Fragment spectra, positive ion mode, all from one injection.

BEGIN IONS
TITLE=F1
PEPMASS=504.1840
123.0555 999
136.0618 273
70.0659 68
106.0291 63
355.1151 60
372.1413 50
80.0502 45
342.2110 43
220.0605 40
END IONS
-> Fragments with one fitting formula: 136.0618 C5H6N5+, 123.0555 C6H7N2O+. Commonly read as 136.0618 (protonated adenine), though other structures fit. Candidate ion formulas, none certain: C21H26N7O8+, score 0.24. CE 27.5.

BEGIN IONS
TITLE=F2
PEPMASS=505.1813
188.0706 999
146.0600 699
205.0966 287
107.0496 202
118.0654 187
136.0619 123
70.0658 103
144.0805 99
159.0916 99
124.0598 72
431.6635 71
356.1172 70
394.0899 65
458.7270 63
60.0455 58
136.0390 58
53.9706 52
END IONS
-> Fragments with one fitting formula: 159.0916 C10H11N2+, 146.0600 C9H8NO+, 136.0619 C5H6N5+, 118.0654 C8H8N+, 107.0496 C7H7O+, 70.0658 C4H8N+. CE 27.5.

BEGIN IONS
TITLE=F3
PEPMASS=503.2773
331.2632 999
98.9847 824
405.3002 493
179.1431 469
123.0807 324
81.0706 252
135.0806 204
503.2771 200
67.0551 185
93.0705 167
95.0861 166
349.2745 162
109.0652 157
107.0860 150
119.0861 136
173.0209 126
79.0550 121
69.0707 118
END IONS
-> Ion formula probably C25H44O8P+. CE 27.5.
Assigned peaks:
  m/z 503.2771 C25H44O8P+ precursor
  m/z 405.3002 C25H41O4+ (loss of H3PO4)
  m/z 349.2745 C22H37O3+ (loss of C3H7O5P)
  m/z 331.2632 C22H35O2+ (loss of C3H9O6P)
  m/z 179.1431 C12H19O+
  m/z 173.0209 C3H10O6P+
  m/z 135.0806 C9H11O+
  m/z 123.0807 C8H11O+
  m/z 119.0861 C9H11+
  m/z 109.0652 C7H9O+
  m/z 107.0860 C8H11+
  m/z 98.9847 H4O4P+
  m/z 95.0861 C7H11+
  m/z 93.0705 C7H9+
  m/z 81.0706 C6H9+
  m/z 79.0550 C6H7+
  m/z 69.0707 C5H9+
  m/z 67.0551 C5H7+

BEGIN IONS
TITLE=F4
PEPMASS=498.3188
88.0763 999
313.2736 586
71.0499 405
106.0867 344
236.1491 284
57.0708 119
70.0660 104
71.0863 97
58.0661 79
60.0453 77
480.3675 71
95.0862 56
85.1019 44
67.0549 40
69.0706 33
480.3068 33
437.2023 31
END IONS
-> Fragments with one fitting formula: 106.0867 C4H12NO2+, 95.0862 C7H11+, 88.0763 C4H10NO+. CE 27.5.

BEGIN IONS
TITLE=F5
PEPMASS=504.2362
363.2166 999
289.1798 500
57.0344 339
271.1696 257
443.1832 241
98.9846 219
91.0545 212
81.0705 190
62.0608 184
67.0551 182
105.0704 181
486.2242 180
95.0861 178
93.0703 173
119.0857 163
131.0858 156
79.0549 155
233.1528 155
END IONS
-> Fragments with one fitting formula: 131.0858 C10H11+, 119.0857 C9H11+, 105.0704 C8H9+, 95.0861 C7H11+, 93.0703 C7H9+, 91.0545 C7H7+, 81.0705 C6H9+, 79.0549 C6H7+. Commonly read as 91.0545 (benzyl or tropylium), though other structures fit. CE 27.5.

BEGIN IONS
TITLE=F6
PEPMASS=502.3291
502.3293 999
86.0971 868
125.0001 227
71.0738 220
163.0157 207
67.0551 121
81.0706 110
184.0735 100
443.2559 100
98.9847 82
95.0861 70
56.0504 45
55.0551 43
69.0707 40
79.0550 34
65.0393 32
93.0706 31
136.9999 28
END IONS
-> C26H49NO6P+; most likely C26H48NO6P as [M+H]+. No structure assigned. CE 27.5.
Assigned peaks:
  m/z 502.3293 C26H49NO6P+ precursor
  m/z 443.2559 C23H40O6P+ (loss of C3H9N)
  m/z 184.0735 C5H15NO4P+
  m/z 163.0157 C5H8O4P+
  m/z 125.0001 C2H6O4P+
  m/z 98.9847 H4O4P+
  m/z 95.0861 C7H11+
  m/z 86.0971 C5H12N+
  m/z 81.0706 C6H9+
  m/z 69.0707 C5H9+
  m/z 67.0551 C5H7+
  m/z 56.0504 C3H6N+
  m/z 55.0551 C4H7+

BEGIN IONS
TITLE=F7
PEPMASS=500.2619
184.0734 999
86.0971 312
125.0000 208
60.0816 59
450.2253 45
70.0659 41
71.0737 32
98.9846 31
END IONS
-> Candidate ion formulas, none certain: C21H43NO10P+, score 0.54; C26H39NNaO7+, score 0.39. Under C21H43NO10P+: fragments: 450.2253 C20H37NO8P+, 184.0734 C5H15NO4P+, 125.0000 C2H6O4P+, 86.0971 C5H12N+, 70.0659 C4H8N+, 60.0816 C3H10N+. CE 27.5.

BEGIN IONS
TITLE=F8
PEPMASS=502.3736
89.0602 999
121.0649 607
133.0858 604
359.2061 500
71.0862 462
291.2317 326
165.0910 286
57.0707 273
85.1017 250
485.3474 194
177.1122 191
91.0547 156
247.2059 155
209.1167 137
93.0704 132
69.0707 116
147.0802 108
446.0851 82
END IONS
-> Tentatively CCCCCCCCCc1ccc(OCCOCCOCCOCCOCCOCCO)cc1 or a related isomer (C27H48O7, [M+NH4]+). CE 27.5.
Assigned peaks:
  m/z 485.3474 C27H49O7+ (loss of NH3)
  m/z 247.2059 C17H27O+
  m/z 165.0910 C10H13O2+
  m/z 147.0802 C10H11O+
  m/z 121.0649 C8H9O+
  m/z 93.0704 C7H9+
  m/z 91.0547 C7H7+
  m/z 85.1017 C6H13+
  m/z 71.0862 C5H11+
  m/z 69.0707 C5H9+
  m/z 57.0707 C4H9+
Possible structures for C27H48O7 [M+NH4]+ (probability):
  CCCCCCC(C)(C)c1ccc(OCCOCCOCCOCCOCCOCCO)cc1 21%
  CCCCCCCCCc1ccc(OCCOCCOCCOCCOCCOCCO)cc1 14%
  something else 65%

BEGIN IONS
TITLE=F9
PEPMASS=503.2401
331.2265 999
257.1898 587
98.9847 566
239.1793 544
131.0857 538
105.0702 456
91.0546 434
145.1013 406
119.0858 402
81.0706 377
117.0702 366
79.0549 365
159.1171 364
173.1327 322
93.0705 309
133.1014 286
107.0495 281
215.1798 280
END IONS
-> Fragments with one fitting formula: 173.1327 C13H17+, 159.1171 C12H15+, 145.1013 C11H13+, 133.1014 C10H13+, 131.0857 C10H11+, 119.0858 C9H11+, 117.0702 C9H9+, 107.0495 C7H7O+, 105.0702 C8H9+, 93.0705 C7H9+, 91.0546 C7H7+, 81.0706 C6H9+, 79.0549 C6H7+. Commonly read as 91.0546 (benzyl or tropylium), though other structures fit. CE 27.5.

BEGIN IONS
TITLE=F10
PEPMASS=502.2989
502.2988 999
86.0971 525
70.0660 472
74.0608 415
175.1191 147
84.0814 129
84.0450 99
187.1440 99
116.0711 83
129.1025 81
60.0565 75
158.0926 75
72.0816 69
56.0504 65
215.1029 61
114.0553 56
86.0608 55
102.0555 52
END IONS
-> C21H40N7O7+; most likely C21H39N7O7 as [M+H]+. No structure assigned. CE 27.5.
Assigned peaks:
  m/z 502.2988 C21H40N7O7+ precursor
  m/z 215.1029 C9H15N2O4+
  m/z 187.1440 C9H19N2O2+
  m/z 175.1191 C6H15N4O2+
  m/z 158.0926 C6H12N3O2+
  m/z 129.1025 C6H13N2O+
  m/z 116.0711 C5H10NO2+
  m/z 114.0553 C5H8NO2+
  m/z 102.0555 C4H8NO2+
  m/z 86.0971 C5H12N+
  m/z 86.0608 C4H8NO+
  m/z 84.0814 C5H10N+
  m/z 84.0450 C4H6NO+
  m/z 74.0608 C3H8NO+
  m/z 72.0816 C4H10N+
  m/z 70.0660 C4H8N+
  m/z 56.0504 C3H6N+

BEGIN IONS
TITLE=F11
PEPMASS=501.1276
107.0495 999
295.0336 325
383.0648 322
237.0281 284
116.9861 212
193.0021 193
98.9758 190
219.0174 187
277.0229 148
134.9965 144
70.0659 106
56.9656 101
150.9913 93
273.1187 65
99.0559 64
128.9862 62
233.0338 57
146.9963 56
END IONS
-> Likely metal adduct ion. CE 27.5.

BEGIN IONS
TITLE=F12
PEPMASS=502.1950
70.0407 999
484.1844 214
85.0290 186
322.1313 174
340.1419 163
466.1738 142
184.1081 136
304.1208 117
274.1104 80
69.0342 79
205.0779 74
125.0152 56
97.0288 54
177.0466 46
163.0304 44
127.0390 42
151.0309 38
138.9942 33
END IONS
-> Fragments with one fitting formula: 97.0288 C5H5O2+, 85.0290 C4H5O2+. CE 27.5.

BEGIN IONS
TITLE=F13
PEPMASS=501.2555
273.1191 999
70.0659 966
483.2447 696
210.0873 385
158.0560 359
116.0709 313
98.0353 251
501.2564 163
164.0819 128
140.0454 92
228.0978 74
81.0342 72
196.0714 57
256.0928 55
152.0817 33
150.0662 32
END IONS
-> Fragments with one fitting formula: 164.0819 C8H10N3O+, 140.0454 C5H6N3O2+, 116.0709 C5H10NO2+, 98.0353 C3H4N3O+, 81.0342 C5H5O+. CE 27.5.

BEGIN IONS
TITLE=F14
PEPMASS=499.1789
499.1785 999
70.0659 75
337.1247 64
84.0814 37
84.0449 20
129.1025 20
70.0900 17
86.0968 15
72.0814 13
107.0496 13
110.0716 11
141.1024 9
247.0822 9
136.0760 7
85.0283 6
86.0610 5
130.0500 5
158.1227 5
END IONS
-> Fragments with one fitting formula: 141.1024 C7H13N2O+, 136.0760 C8H10NO+, 130.0500 C5H8NO3+, 129.1025 C6H13N2O+, 110.0716 C5H8N3+, 107.0496 C7H7O+, 86.0968 C5H12N+, 85.0283 C4H5O2+, 84.0814 C5H10N+, 84.0449 C4H6NO+, 72.0814 C4H10N+. Commonly read as 86.0968 (leucine or isoleucine immonium), 84.0814 (lysine or pipecolate immonium), 84.0449 (glutamate or glutamine fragment), though other structures fit. CE 27.5.

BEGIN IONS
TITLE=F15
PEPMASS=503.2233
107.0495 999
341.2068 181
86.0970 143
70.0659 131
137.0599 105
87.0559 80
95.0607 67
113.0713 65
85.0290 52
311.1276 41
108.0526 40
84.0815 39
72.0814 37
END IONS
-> Fragments with one fitting formula: 113.0713 C5H9N2O+, 107.0495 C7H7O+, 95.0607 C5H7N2+, 87.0559 C3H7N2O+, 86.0970 C5H12N+, 85.0290 C4H5O2+. CE 27.5.

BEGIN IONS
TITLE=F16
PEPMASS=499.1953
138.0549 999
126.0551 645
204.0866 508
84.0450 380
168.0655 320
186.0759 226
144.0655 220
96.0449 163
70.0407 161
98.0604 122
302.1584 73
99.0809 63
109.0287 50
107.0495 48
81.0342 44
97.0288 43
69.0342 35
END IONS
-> Fragments with one fitting formula: 144.0655 C6H10NO3+, 138.0549 C7H8NO2+, 126.0551 C6H8NO2+, 99.0809 C6H11O+, 98.0604 C5H8NO+, 96.0449 C5H6NO+, 84.0450 C4H6NO+. Commonly read as 84.0450 (glutamate or glutamine fragment), though other structures fit. CE 27.5.

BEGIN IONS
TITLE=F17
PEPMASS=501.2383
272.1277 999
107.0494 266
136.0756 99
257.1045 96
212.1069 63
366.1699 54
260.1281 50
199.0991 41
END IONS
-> Ion formula probably C30H33N2O5+. CE 27.5.

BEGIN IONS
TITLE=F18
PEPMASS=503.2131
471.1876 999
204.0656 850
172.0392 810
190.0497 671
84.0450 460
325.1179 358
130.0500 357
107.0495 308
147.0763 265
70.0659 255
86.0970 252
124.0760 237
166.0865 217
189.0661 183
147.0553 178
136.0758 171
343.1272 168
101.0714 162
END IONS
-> Neutral losses: CH4O to 471.1876. Fragments with one fitting formula: 147.0763 C5H11N2O3+, 147.0553 C8H7N2O+, 136.0758 C8H10NO+, 130.0500 C5H8NO3+, 124.0760 C7H10NO+, 107.0495 C7H7O+, 101.0714 C4H9N2O+, 86.0970 C5H12N+, 84.0450 C4H6NO+. Commonly read as 136.0758 (tyrosine immonium), 86.0970 (leucine or isoleucine immonium), 84.0450 (glutamate or glutamine fragment), though other structures fit. CE 27.5.

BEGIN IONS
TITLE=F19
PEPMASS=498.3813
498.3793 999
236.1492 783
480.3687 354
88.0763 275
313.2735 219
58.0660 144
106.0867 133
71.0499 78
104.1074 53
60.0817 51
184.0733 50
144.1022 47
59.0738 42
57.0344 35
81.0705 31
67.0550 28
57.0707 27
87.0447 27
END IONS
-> Fragments with one fitting formula: 144.1022 C7H14NO2+, 106.0867 C4H12NO2+, 104.1074 C5H14NO+, 88.0763 C4H10NO+. CE 27.5.

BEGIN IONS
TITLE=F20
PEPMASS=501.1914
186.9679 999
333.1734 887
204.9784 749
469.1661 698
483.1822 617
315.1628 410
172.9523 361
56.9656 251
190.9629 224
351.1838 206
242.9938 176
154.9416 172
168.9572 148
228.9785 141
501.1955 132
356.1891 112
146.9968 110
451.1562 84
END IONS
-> Neutral losses: H2O to 483.1822, CH4O to 469.1661. Candidate ion formulas, none certain: C25H34NaO7S+, score 0.87. Top candidate: [M+Na]+ of C25H34O7S. Under C25H34NaO7S+: fragment formulas: 483.1822 C25H32NaO6S+, 469.1661 C24H30NaO6S+, 333.1734 C16H29O5S+, 315.1628 C16H27O4S+, 228.9785 C6H6NaO6S+, 204.9784 C4H6NaO6S+, 190.9629 C3H4NaO6S+, 186.9679 C4H4NaO5S+, 172.9523 C3H2NaO5S+, 168.9572 C4H2NaO4S+, 154.9416 C3NaO4S+. CE 27.5.

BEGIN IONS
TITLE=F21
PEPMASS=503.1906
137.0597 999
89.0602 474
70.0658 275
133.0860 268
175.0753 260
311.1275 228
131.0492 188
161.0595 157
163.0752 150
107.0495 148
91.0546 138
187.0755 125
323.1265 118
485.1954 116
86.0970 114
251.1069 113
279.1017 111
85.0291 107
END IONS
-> Fragments with one fitting formula: 133.0860 C6H13O3+, 107.0495 C7H7O+, 91.0546 C7H7+, 89.0602 C4H9O2+, 86.0970 C5H12N+, 85.0291 C4H5O2+, 70.0658 C4H8N+. Commonly read as 133.0860 (polyethylene glycol unit), 89.0602 (polyethylene glycol unit), 70.0658 (proline immonium), though other structures fit. CE 27.5.

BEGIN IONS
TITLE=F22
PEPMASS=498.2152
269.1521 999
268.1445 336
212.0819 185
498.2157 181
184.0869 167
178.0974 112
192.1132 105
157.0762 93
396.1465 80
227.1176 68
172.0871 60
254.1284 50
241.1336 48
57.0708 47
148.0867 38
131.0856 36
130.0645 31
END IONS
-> Fragments with one fitting formula: 172.0871 C10H10N3+, 157.0762 C10H9N2+. CE 27.5.

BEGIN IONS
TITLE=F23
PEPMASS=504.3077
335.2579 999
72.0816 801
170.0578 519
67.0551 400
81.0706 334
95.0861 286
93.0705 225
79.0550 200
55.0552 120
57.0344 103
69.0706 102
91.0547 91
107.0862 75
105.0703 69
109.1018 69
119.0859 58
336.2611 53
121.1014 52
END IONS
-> Composition C25H47NO7P+; not identified further. CE 27.5.
Assigned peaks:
  m/z 170.0578 C4H13NO4P+
  m/z 121.1014 C9H13+
  m/z 119.0859 C9H11+
  m/z 109.1018 C8H13+
  m/z 107.0862 C8H11+
  m/z 105.0703 C8H9+
  m/z 95.0861 C7H11+
  m/z 93.0705 C7H9+
  m/z 91.0547 C7H7+
  m/z 81.0706 C6H9+
  m/z 79.0550 C6H7+
  m/z 72.0816 C4H10N+
  m/z 69.0706 C5H9+
  m/z 67.0551 C5H7+
  m/z 57.0344 C3H5O+
  m/z 55.0552 C4H7+

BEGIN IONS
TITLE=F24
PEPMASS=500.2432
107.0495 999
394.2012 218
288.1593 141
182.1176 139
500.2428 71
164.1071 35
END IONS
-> Candidate ion formulas, none certain: C31H34NO5+, score 0.86. Under C31H34NO5+: assigned ions: 394.2012 C24H28NO4+, 288.1593 C17H22NO3+, 182.1176 C10H16NO2+, 107.0495 C7H7O+. CE 27.5.

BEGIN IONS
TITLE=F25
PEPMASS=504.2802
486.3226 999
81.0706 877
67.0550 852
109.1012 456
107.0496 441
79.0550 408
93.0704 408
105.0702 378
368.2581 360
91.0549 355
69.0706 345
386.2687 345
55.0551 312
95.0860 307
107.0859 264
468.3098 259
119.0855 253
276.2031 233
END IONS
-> Ion formula probably C24H42NO10+. CE 27.5.
Assigned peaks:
  m/z 119.0855 C9H11+
  m/z 109.1012 C8H13+
  m/z 107.0859 C8H11+
  m/z 107.0496 C7H7O+
  m/z 105.0702 C8H9+
  m/z 95.0860 C7H11+
  m/z 93.0704 C7H9+
  m/z 91.0549 C7H7+
  m/z 81.0706 C6H9+
  m/z 79.0550 C6H7+
  m/z 69.0706 C5H9+
  m/z 67.0550 C5H7+
  m/z 55.0551 C4H7+
Possible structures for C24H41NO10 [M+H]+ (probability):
  Mycalamide A, C=C1CC(OC)(C(O)C(=O)NC2OCOC3C2OC(CC(O)CO)C(C)(C)C3OC)OC(C)C1C 14%
  something else 86%

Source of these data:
Study organism: Cucurbita moschata
Instrument: Q Exactive
Study: Reference metabolome of Cucurbita moschata, several tissues, redundant spectra removed
